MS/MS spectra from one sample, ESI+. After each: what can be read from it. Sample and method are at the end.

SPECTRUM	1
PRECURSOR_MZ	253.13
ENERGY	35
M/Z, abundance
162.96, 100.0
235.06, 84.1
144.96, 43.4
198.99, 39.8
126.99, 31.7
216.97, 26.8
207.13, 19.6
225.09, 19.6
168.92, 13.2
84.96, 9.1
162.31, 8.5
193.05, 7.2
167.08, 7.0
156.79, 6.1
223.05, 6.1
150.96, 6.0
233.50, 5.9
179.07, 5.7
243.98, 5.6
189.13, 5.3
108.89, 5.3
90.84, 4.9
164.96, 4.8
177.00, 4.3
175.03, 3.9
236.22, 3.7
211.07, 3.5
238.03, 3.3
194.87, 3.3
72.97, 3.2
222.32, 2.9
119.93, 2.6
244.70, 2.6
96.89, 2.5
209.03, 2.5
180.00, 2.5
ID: Best ion formula, uncertain: C10H21O7+. The call may need more than this one scan. Eluted at 1518 s.

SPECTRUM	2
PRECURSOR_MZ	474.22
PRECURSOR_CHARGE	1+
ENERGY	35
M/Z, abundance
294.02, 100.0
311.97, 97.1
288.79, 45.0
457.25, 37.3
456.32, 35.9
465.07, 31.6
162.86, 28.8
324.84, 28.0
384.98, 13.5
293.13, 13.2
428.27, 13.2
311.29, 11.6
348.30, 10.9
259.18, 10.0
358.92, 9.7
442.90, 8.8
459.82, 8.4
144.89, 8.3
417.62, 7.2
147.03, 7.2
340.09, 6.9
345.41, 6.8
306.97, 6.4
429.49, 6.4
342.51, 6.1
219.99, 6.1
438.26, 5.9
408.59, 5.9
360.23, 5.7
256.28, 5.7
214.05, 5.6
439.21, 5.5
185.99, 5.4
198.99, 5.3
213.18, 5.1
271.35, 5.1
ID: Best ion formula, uncertain: C18H36NO13+. The call may need more than this one scan. Eluted at 1496 s.

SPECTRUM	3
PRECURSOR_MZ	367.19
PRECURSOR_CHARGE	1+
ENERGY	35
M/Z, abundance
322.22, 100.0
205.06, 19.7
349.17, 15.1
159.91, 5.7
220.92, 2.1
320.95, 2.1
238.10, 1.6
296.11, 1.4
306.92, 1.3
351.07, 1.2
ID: Best ion formula, uncertain: C18H27N2O6+. The call may need more than this one scan. Eluted at 1489 s.

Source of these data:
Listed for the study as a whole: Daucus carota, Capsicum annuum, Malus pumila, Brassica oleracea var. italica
Acquired on: LTQ-FT (Thermo Fisher Scientific)
Sample metadata: tissue: peeled fruit; organism: Citrus unshiu; isolate: KDRI2022_SE62_KP010
Project: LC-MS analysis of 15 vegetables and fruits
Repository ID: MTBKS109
